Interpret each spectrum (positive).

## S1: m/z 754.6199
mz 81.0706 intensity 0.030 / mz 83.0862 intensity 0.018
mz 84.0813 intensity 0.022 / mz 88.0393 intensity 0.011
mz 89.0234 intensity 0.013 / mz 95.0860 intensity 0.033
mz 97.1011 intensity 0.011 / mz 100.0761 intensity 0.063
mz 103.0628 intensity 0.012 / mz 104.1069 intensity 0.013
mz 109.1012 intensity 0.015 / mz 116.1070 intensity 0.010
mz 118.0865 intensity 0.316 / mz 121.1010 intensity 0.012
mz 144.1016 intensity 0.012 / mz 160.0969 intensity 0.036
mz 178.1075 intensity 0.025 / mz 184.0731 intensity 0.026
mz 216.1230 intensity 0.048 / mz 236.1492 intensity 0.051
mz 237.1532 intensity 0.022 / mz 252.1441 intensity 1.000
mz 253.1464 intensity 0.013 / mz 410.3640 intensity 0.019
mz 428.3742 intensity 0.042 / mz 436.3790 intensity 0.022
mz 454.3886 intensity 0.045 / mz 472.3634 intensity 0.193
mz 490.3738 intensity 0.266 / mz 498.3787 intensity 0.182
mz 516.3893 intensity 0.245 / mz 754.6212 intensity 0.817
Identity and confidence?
Tentative formulas, best first: C44H84NO8+ 0.81. The first would be C44H83NO8 as [M+H]+. If C44H84NO8+: fragment formulas: 516.3893 C28H54NO7+, 498.3787 C28H52NO6+, 490.3738 C26H52NO7+, 472.3634 C26H50NO6+, 454.3886 C27H52NO4+, 428.3742 C25H50NO4+, 252.1441 C10H22NO6+, 236.1492 C10H22NO5+, 216.1230 C10H18NO4+, 118.0865 C5H12NO2+, 100.0761 C5H10NO+. Eluted at 26 s.

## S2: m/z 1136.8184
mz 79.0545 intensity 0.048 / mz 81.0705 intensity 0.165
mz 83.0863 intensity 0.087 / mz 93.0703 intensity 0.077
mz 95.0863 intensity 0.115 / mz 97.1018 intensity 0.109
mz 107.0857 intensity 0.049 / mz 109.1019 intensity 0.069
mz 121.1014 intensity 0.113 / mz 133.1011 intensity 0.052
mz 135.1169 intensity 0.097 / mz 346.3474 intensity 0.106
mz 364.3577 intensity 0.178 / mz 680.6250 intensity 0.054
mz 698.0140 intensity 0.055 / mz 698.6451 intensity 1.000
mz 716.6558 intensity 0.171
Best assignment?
Fragments with one fitting formula: 135.1169 C10H15+, 133.1011 C10H13+, 121.1014 C9H13+, 109.1019 C8H13+, 97.1018 C7H13+, 95.0863 C7H11+, 93.0703 C7H9+, 83.0863 C6H11+, 81.0705 C6H9+. Eluted at 24 s.

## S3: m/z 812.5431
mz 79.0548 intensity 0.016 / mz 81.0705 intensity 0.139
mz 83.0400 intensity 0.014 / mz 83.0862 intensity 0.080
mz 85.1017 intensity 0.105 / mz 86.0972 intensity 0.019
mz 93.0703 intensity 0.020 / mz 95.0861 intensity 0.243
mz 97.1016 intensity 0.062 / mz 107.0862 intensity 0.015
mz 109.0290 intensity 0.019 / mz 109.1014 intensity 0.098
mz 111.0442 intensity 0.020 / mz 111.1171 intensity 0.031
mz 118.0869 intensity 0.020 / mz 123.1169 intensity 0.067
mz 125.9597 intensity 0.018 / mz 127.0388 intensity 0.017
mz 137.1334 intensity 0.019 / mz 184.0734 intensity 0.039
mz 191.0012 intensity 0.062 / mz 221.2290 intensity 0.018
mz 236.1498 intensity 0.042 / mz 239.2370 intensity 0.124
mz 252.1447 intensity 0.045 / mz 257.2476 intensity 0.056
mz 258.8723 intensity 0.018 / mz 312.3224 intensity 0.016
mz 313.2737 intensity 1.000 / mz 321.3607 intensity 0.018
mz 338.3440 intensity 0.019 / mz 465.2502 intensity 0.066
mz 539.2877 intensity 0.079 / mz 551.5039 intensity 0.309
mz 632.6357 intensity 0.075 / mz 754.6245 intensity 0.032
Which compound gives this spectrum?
Fragments with one fitting formula: 123.1169 C9H15+, 109.1014 C8H13+, 97.1016 C7H13+, 95.0861 C7H11+, 85.1017 C6H13+, 83.0862 C6H11+, 81.0705 C6H9+. Eluted at 22 s.

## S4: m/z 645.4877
mz 79.0546 intensity 0.044 C6H7+ / mz 81.0705 intensity 0.109 C6H9+
mz 93.0704 intensity 0.035 / mz 95.0496 intensity 0.136 C6H7O+
mz 95.0860 intensity 0.139 C7H11+ / mz 105.0339 intensity 1.000 C7H5O+
mz 107.0857 intensity 0.079 C8H11+ / mz 109.1018 intensity 0.094 C8H13+
mz 118.1206 intensity 0.038 / mz 121.1017 intensity 0.052 C9H13+
mz 123.1170 intensity 0.090 C9H15+ / mz 133.1008 intensity 0.049 C10H13+
mz 135.1168 intensity 0.073 C10H15+ / mz 137.1326 intensity 0.051 C10H17+
mz 151.1478 intensity 0.052 C11H19+ / mz 163.1483 intensity 0.037
mz 177.1646 intensity 0.048 C13H21+ / mz 436.3788 intensity 0.043
mz 470.8952 intensity 0.042 / mz 645.4846 intensity 0.432 C43H65O4+ (precursor)
Annotation?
Tentative composition C43H65O4+. Eluted at 24 s.

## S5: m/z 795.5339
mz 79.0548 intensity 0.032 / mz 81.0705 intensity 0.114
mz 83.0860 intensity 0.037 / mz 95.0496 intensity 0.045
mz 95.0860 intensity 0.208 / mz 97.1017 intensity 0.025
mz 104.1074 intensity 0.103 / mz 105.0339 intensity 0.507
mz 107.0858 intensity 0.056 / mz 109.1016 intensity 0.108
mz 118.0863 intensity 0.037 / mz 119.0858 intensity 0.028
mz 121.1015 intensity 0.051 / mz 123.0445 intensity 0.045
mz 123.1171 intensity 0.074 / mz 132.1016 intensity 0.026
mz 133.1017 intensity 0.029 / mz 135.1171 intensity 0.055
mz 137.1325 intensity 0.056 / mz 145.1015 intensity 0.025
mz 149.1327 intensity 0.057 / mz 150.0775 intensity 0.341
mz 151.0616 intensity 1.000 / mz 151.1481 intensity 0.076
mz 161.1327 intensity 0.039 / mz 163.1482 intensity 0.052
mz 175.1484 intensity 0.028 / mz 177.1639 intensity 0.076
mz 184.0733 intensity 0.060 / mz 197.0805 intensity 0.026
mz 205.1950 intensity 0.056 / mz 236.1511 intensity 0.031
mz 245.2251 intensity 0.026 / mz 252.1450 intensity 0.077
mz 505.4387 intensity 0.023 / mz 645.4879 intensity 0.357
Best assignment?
Fragments with one fitting formula: 163.1482 C12H19+, 151.1481 C11H19+, 151.0616 C6H7N4O+, 150.0775 C6H8N5+, 149.1327 C11H17+, 137.1325 C10H17+, 135.1171 C10H15+, 123.1171 C9H15+, 121.1015 C9H13+, 109.1016 C8H13+, 107.0858 C8H11+, 104.1074 C5H14NO+, 95.0860 C7H11+, 81.0705 C6H9+. Eluted at 28 s.

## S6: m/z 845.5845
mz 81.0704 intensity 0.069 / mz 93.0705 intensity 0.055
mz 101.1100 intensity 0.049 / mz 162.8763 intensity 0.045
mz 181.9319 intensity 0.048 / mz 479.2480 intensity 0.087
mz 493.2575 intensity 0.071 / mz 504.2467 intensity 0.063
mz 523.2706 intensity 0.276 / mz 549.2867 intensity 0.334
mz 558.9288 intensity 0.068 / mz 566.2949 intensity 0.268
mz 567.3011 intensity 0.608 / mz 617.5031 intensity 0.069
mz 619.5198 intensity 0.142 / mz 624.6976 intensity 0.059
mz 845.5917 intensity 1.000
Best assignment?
Fragments with one fitting formula: 93.0705 C7H9+, 81.0704 C6H9+. Eluted at 24 s.

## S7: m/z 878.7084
mz 79.0548 intensity 0.098 C6H7+ / mz 81.0706 intensity 0.215 C6H9+
mz 83.0859 intensity 0.062 C6H11+ / mz 91.0548 intensity 0.056 C7H7+
mz 93.0703 intensity 0.068 C7H9+ / mz 95.0858 intensity 0.187 C7H11+
mz 97.1019 intensity 0.054 C7H13+ / mz 105.0709 intensity 0.061 C8H9+
mz 107.0860 intensity 0.090 C8H11+ / mz 109.1015 intensity 0.132 C8H13+
mz 119.0864 intensity 0.034 / mz 121.1014 intensity 0.161 C9H13+
mz 121.9650 intensity 0.029 / mz 123.1168 intensity 0.051 C9H15+
mz 127.8521 intensity 0.031 / mz 135.1172 intensity 0.093 C10H15+
mz 147.1169 intensity 0.048 C11H15+ / mz 162.0768 intensity 0.047 C6H12NO4+
mz 184.0746 intensity 0.038 / mz 234.2774 intensity 0.034
mz 248.0226 intensity 0.042 / mz 266.0334 intensity 0.135
mz 346.3466 intensity 0.142 C24H44N+ / mz 352.4056 intensity 0.035
mz 364.3574 intensity 0.209 C24H46NO+ / mz 497.8781 intensity 0.034
mz 596.8209 intensity 0.035 / mz 680.6337 intensity 0.049 C46H82NO2+ loss of C6H14O7
mz 698.6452 intensity 1.000 C46H84NO3+ loss of C6H12O6 / mz 716.6524 intensity 0.146
mz 878.7133 intensity 0.045 C52H96NO9+ (precursor)
What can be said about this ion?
Tentatively the lipid HexCer 46:3;O4 (C52H97NO10, [M+H-H2O]+). Eluted at 24 s.

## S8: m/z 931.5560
mz 83.0862 intensity 0.022 / mz 95.0865 intensity 0.012
mz 97.1016 intensity 0.013 / mz 153.1388 intensity 0.012
mz 285.8202 intensity 0.013 / mz 358.8788 intensity 0.015
mz 465.2268 intensity 0.034 / mz 479.2075 intensity 0.024
mz 484.7197 intensity 0.012 / mz 493.2276 intensity 0.058 C35H29N2O+
mz 503.2460 intensity 0.042 C32H31N4O2+ / mz 507.2413 intensity 0.019
mz 515.2061 intensity 0.025 / mz 516.2144 intensity 0.021
mz 517.2258 intensity 0.095 / mz 533.2202 intensity 0.033
mz 537.2527 intensity 0.065 / mz 538.2648 intensity 0.024
mz 549.2481 intensity 0.023 / mz 551.2275 intensity 0.053
mz 561.2149 intensity 0.052 C33H29N4O5+ / mz 565.2446 intensity 1.000 C33H33N4O5+
mz 566.2527 intensity 0.416 / mz 575.2292 intensity 0.056 C34H31N4O5+
mz 579.2248 intensity 0.015 / mz 593.2397 intensity 0.131 C34H33N4O6+
mz 621.2339 intensity 0.113 C35H33N4O7+ / mz 625.2612 intensity 0.050
mz 635.2487 intensity 0.073 / mz 653.2604 intensity 0.466 C36H37N4O8+
mz 899.5301 intensity 0.030 / mz 903.5447 intensity 0.014
mz 931.5483 intensity 0.015
Annotation?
Tentative composition C56H75N4O8+. Eluted at 21 s.
Candidates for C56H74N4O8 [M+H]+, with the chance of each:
  C=CC1=C(C)C2=NC1=CC1=NC(=C(CC)C1=CO)C=C1N=C3C(=C1C)C(=O)OC(OC)(C(=O)OC)C3=C1NC(=C2)C(C)C1CCC(=O)OCC=C(C)CCCC(C)CCCC(C)CCCC(C)C: 16%
  C=CC1=C(C)C2=NC1=CC1=NC(=C(CC)C1=CO)C=C1N=C(C(C(=O)OC)=C1C)C(C(=O)C(=O)OC)=C1NC(=C2)C(C)C1CCC(=O)OCC=C(C)CCCC(C)CCCC(C)CCCC(C)C: 13%
  other: 71%

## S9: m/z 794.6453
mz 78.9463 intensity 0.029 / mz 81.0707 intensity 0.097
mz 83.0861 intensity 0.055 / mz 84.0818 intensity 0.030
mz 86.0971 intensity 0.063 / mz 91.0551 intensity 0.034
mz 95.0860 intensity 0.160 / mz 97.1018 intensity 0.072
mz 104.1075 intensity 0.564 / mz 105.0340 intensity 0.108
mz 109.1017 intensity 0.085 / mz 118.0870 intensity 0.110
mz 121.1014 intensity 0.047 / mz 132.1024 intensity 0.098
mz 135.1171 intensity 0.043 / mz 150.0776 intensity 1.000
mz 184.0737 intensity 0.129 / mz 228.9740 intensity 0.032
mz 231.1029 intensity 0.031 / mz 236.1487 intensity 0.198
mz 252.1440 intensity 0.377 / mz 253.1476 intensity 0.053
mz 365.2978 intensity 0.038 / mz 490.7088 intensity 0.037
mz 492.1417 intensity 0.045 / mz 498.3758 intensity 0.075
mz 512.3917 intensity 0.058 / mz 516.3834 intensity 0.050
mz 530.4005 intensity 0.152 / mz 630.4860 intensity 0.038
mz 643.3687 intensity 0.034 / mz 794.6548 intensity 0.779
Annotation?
Fragments with one fitting formula: 150.0776 C6H8N5+, 132.1024 C6H14NO2+, 118.0870 C5H12NO2+, 109.1017 C8H13+, 104.1075 C5H14NO+, 97.1018 C7H13+, 95.0860 C7H11+, 86.0971 C5H12N+, 83.0861 C6H11+. Eluted at 23 s.

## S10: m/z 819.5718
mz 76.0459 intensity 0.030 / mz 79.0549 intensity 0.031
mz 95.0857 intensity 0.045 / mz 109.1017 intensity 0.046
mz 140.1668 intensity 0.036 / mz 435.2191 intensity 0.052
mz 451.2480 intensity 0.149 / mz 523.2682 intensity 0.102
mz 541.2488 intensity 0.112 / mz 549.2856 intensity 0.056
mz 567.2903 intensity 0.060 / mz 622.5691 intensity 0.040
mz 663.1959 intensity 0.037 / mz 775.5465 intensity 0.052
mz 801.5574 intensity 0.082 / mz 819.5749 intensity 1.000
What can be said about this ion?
Fragments with one fitting formula: 109.1017 C8H13+, 95.0857 C7H11+, 79.0549 C6H7+. Eluted at 26 s.

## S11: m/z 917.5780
mz 446.2504 intensity 0.048 C32H32NO+ / mz 465.2291 intensity 0.320
mz 476.2585 intensity 0.039 / mz 477.2667 intensity 0.094 C31H33N4O+
mz 479.2436 intensity 0.117 / mz 480.2534 intensity 0.101 C32H34NO3+
mz 491.2057 intensity 0.085 / mz 493.2608 intensity 0.049
mz 500.2191 intensity 0.033 / mz 501.2295 intensity 0.061
mz 503.2444 intensity 1.000 / mz 519.2383 intensity 0.052
mz 520.2456 intensity 0.056 C29H34N3O6+ / mz 521.2558 intensity 0.314
mz 530.2307 intensity 0.037 / mz 535.2742 intensity 0.067
mz 537.2527 intensity 0.073 / mz 545.2543 intensity 0.041
mz 547.2345 intensity 0.344 C33H31N4O4+ / mz 551.2657 intensity 0.249 C33H35N4O4+
mz 552.2737 intensity 0.364 / mz 561.2509 intensity 0.129 C34H33N4O4+
mz 565.2445 intensity 0.687 C33H33N4O5+ / mz 575.2245 intensity 0.045
mz 579.2605 intensity 0.793 C34H35N4O5+ / mz 580.2671 intensity 0.079
mz 589.2441 intensity 0.103 C35H33N4O5+ / mz 606.2478 intensity 0.135
mz 607.2551 intensity 0.460 C35H35N4O6+ / mz 621.2717 intensity 0.309 C36H37N4O6+
mz 623.2535 intensity 0.054 C35H35N4O7+ / mz 638.2697 intensity 0.048
mz 639.2814 intensity 0.787 C36H39N4O7+ / mz 799.5513 intensity 0.049
mz 885.5519 intensity 0.261 C55H73N4O6+ loss of CH4O / mz 917.5787 intensity 0.190 C56H77N4O7+ (precursor)
Identity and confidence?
Tentative composition C56H77N4O7+. Eluted at 31 s.
Candidates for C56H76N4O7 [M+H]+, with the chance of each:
  C=Cc1c(C)c2cc3nc(c4c5nc(cc6[nH]c(cc1[nH]2)c(C)c6CC)C(C)=C5C(=O)OC4(OC)C(=O)OC)C(CCC(=O)OCC=C(C)CCCC(C)CCCC(C)CCCC(C)C)C3C: 14%
  C=Cc1c2[nH]c(c1C)C=C1N=C(C(=C(O)C(=O)OC)C3=NC(=CC4=NC(=C2)C(C)=C4CC)C(C)=C3C(=O)OC)C(CCC(=O)OCC=C(C)CCCC(C)CCCC(C)CCCC(C)C)C1C: 4%
  other: 82%

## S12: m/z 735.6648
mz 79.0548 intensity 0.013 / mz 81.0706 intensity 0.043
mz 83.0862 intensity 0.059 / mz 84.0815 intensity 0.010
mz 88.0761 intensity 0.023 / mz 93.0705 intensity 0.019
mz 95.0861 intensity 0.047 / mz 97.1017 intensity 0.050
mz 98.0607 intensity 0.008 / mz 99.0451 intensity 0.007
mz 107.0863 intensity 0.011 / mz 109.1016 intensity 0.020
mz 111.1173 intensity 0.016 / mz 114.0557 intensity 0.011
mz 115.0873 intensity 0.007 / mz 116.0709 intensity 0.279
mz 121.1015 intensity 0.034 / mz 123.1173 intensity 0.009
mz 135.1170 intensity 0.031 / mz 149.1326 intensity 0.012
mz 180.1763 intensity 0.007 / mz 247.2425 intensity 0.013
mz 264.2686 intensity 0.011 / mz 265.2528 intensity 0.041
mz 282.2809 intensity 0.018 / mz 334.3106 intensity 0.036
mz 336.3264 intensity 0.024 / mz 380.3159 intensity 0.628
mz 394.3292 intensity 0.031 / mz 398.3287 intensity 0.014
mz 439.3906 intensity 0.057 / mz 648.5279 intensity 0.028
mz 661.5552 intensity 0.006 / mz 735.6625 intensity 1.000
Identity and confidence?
Fragments with one fitting formula: 135.1170 C10H15+, 121.1015 C9H13+, 116.0709 C5H10NO2+, 97.1017 C7H13+, 95.0861 C7H11+, 83.0862 C6H11+, 81.0706 C6H9+. Eluted at 33 s.

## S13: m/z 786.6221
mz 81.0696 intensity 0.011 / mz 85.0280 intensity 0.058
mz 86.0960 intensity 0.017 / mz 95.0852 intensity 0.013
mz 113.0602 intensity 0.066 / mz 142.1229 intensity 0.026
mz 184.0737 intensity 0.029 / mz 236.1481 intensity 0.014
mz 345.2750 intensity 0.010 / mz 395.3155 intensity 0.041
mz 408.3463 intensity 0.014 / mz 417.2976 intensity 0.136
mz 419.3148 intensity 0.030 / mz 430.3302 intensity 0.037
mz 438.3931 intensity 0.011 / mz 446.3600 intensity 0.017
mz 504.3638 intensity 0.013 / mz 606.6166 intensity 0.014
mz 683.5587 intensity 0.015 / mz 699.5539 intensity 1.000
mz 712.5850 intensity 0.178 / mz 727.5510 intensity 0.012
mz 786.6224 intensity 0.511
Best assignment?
Fragments with one fitting formula: 113.0602 C6H9O2+, 85.0280 C4H5O2+. Eluted at 20 s.

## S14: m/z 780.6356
mz 81.0705 intensity 0.029 / mz 83.0863 intensity 0.023
mz 84.0813 intensity 0.029 / mz 89.0234 intensity 0.011
mz 95.0861 intensity 0.043 C7H11+ / mz 97.1018 intensity 0.015
mz 100.0761 intensity 0.061 C5H10NO+ / mz 103.0632 intensity 0.014
mz 109.1012 intensity 0.018 / mz 118.0865 intensity 0.335 C5H12NO2+
mz 121.1016 intensity 0.013 / mz 136.0620 intensity 0.013
mz 150.0775 intensity 0.019 / mz 160.0968 intensity 0.044 C7H14NO3+
mz 172.1324 intensity 0.011 / mz 178.1073 intensity 0.031
mz 216.1229 intensity 0.044 C10H18NO4+ / mz 236.1492 intensity 0.053 C10H22NO5+
mz 237.1526 intensity 0.023 / mz 238.1552 intensity 0.011
mz 252.1441 intensity 1.000 C10H22NO6+ / mz 253.1486 intensity 0.012
mz 436.3787 intensity 0.052 C27H50NO3+ / mz 454.3890 intensity 0.088 C27H52NO4+
mz 498.3789 intensity 0.370 C28H52NO6+ / mz 516.3895 intensity 0.531 C28H54NO7+
mz 780.6356 intensity 0.887 C46H86NO8+ (precursor)
Annotation?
Tentative composition C46H86NO8+. Eluted at 24 s.

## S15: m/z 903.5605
mz 83.0862 intensity 0.035 / mz 451.2134 intensity 0.095
mz 465.2285 intensity 0.138 / mz 476.2577 intensity 0.058
mz 477.2624 intensity 0.051 / mz 489.2266 intensity 0.035
mz 491.2001 intensity 0.063 / mz 493.2625 intensity 0.112
mz 500.2188 intensity 0.035 / mz 501.2299 intensity 0.095
mz 502.2350 intensity 0.046 / mz 503.2445 intensity 0.490
mz 518.2302 intensity 0.046 C29H32N3O6+ / mz 519.2399 intensity 0.097
mz 520.2451 intensity 0.048 / mz 521.2557 intensity 0.235
mz 523.2335 intensity 0.062 C31H31N4O4+ / mz 529.2241 intensity 0.039
mz 531.2398 intensity 0.152 / mz 537.2498 intensity 0.851 C32H33N4O4+
mz 538.2576 intensity 0.571 C29H36N3O7+ / mz 546.2222 intensity 0.097
mz 547.2339 intensity 0.494 C33H31N4O4+ / mz 564.2352 intensity 0.040
mz 565.2445 intensity 0.478 C33H33N4O5+ / mz 575.2278 intensity 0.107 C34H31N4O5+
mz 579.2599 intensity 0.042 C34H35N4O5+ / mz 581.2760 intensity 0.137 C34H37N4O5+
mz 589.2445 intensity 0.049 C35H33N4O5+ / mz 591.2607 intensity 0.150 C35H35N4O5+
mz 606.2453 intensity 0.158 / mz 607.2545 intensity 0.690 C35H35N4O6+
mz 624.2533 intensity 0.166 / mz 625.2651 intensity 1.000 C35H37N4O7+
mz 885.5544 intensity 0.153 C55H73N4O6+ loss of H2O / mz 903.5632 intensity 0.232 C55H75N4O7+ (precursor)
Annotation?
Likely formula C55H74N4O7 ([M+H]+, ion C55H75N4O7+). Eluted at 19 s.
Candidates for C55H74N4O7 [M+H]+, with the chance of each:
  C=Cc1c(C)c2cc3nc(c4c5nc(cc6[nH]c(cc1[nH]2)c(C)c6CC)C(C)=C5C(=O)OC4(O)C(=O)OC)C(CCC(=O)OCC=C(C)CCCC(C)CCCC(C)CCCC(C)C)C3C: 43%
  other: 57%

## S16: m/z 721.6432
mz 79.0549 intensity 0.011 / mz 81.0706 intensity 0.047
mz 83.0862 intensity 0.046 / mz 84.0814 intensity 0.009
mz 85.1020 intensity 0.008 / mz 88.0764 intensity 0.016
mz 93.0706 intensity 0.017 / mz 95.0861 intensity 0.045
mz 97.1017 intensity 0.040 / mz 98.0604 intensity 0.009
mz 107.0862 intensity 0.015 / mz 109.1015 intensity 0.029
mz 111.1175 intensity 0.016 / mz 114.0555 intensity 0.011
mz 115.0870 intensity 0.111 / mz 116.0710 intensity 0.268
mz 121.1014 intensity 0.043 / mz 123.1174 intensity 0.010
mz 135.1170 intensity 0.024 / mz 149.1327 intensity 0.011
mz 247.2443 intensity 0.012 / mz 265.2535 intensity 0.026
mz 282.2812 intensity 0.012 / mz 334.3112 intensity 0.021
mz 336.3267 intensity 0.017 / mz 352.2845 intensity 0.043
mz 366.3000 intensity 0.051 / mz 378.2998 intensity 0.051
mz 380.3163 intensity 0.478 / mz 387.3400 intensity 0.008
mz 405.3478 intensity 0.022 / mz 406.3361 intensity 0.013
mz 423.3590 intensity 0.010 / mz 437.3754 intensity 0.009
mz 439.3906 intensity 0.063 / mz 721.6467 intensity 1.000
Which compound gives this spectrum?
Tentative formulas, best first: C44H85N2O5+ 0.46. Fragments with one fitting formula: 135.1170 C10H15+, 121.1014 C9H13+, 116.0710 C5H10NO2+, 115.0870 C5H11N2O+, 109.1015 C8H13+, 97.1017 C7H13+, 95.0861 C7H11+, 83.0862 C6H11+, 81.0706 C6H9+. Eluted at 20 s.

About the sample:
MS platform: Q Exactive
This injection: run type: blank
Dataset: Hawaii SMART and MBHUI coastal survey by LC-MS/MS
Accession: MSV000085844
